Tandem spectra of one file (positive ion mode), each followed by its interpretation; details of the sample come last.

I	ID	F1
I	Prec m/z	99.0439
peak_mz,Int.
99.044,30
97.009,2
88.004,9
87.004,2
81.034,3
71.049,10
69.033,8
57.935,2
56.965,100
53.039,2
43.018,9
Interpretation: Ion formula probably C5H7O2+. Another ion of the same compound would help confirm this. The spectrum may be mixed. Eluted at 16 s. CE 30.

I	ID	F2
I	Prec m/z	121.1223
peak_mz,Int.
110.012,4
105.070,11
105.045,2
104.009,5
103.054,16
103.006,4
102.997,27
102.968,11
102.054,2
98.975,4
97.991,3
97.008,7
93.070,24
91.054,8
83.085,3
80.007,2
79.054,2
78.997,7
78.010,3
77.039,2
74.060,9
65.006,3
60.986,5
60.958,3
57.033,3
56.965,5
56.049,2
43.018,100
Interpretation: Formula: undetermined. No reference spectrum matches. The spectrum may be mixed. Eluted at 16 s. CE 30.

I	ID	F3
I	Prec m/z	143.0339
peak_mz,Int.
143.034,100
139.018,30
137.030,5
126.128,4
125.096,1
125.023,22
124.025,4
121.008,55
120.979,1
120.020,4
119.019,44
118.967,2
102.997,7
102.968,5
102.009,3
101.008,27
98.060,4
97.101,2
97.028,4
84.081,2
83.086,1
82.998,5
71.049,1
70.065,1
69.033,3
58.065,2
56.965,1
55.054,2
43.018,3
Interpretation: Ion formula probably C6H7O4+. Much of the strong signal is not assigned to this ion. The spectrum may be mixed. Eluted at 16 s. CE 30.

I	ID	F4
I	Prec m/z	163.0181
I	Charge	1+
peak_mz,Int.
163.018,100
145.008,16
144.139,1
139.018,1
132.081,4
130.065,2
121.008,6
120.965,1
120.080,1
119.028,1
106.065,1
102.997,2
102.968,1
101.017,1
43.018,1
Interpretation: Mass differences fit H2O to 145.008, C2H2O to 121.008, C2H4O2 to 102.997. Formula: undetermined. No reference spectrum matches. Eluted at 17 s. CE 30.

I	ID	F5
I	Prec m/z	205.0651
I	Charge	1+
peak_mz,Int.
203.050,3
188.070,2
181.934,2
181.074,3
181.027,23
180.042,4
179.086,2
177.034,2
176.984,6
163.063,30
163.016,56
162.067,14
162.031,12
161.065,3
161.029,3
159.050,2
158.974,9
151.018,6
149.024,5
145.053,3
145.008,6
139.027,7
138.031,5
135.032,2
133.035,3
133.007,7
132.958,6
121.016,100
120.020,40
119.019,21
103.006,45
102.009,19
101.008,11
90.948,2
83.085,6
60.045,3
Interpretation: Probably not a sample metabolite as such: calcium adduct ion, CaC9H13N2O+. Eluted at 17 s. CE 30.

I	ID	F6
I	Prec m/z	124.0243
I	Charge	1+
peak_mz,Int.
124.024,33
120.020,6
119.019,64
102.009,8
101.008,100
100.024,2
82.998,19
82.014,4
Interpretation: Probably not a sample metabolite as such: magnesium adduct ion, MgC4H6NO2+. Eluted at 18 s. CE 30.

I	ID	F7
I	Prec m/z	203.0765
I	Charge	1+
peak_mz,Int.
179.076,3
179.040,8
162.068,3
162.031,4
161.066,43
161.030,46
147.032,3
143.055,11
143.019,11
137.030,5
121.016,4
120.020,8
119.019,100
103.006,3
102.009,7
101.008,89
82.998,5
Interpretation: Mass differences fit C2H2O to 161.066, C3H6 to 161.030, C2H4O2 to 143.055. Formula: undetermined. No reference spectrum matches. Eluted at 18 s. CE 30.

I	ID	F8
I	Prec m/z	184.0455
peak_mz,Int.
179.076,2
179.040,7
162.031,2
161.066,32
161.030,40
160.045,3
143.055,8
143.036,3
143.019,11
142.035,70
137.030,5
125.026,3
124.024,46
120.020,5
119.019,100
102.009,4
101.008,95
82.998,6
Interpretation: Probably not a sample metabolite as such: magnesium adduct ion, MgC6H10NO4+. The spectrum may be mixed. Eluted at 18 s. CE 30.

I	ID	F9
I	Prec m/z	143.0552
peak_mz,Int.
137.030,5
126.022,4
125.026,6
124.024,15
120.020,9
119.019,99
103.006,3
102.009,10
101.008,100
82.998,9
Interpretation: Probably not a sample metabolite as such: magnesium adduct ion, MgC5H11O3+. Eluted at 18 s. CE 30.

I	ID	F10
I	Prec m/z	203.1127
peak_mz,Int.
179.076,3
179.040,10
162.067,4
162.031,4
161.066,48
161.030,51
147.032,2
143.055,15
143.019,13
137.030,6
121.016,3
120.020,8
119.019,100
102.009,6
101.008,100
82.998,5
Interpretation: Probably not a sample metabolite as such: magnesium adduct ion, MgC8H19O4+. The spectrum may be mixed. Eluted at 18 s. CE 30.

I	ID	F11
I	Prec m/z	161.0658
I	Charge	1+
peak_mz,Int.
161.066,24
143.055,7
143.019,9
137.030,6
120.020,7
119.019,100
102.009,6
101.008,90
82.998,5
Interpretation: Probably not a sample metabolite as such: magnesium adduct ion, MgC5H13O4+. Eluted at 19 s. CE 30.

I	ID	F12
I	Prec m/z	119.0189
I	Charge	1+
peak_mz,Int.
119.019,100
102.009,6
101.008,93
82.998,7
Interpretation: Probably not a sample metabolite as such: magnesium adduct ion, MgC2H7O4+. Eluted at 19 s. CE 30.

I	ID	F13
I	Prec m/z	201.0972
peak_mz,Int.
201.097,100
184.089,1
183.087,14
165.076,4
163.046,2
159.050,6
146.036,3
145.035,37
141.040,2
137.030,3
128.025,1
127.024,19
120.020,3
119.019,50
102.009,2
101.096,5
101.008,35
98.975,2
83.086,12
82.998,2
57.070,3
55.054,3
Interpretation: Mass differences fit H2O to 183.087, C3H6 to 159.050, C4H8 to 145.035. Formula: undetermined. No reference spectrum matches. Eluted at 19 s. CE 30.

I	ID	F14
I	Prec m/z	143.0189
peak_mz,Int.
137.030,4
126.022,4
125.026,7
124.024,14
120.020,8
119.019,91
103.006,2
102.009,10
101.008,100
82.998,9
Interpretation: Probably not a sample metabolite as such: magnesium adduct ion, MgC4H7O4+. The spectrum may be mixed. Eluted at 19 s. CE 30.

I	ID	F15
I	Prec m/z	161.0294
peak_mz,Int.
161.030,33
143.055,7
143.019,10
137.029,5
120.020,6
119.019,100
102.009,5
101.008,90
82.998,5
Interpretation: Probably not a sample metabolite as such: magnesium adduct ion, MgC4H9O5+. The spectrum may be mixed. Eluted at 19 s. CE 30.

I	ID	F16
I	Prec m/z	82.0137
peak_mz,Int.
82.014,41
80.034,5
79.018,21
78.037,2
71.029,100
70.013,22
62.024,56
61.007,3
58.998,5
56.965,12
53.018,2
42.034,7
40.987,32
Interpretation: Formula: undetermined. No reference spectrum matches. The spectrum may be mixed. Eluted at 19 s. CE 30.

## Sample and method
Organism or sample type: Medicago sativa (alfalfa silage)
Acquired on: Thermo Orbitrap Exploris 120
Study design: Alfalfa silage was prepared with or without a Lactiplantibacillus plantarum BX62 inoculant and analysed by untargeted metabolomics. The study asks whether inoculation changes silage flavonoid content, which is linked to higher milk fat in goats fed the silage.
Treatment: no inoculation (water spray control)
Method: positive mode
Material: alfalfa silage
Sample: factor: No inoculation; sample source: CK Silage
Title: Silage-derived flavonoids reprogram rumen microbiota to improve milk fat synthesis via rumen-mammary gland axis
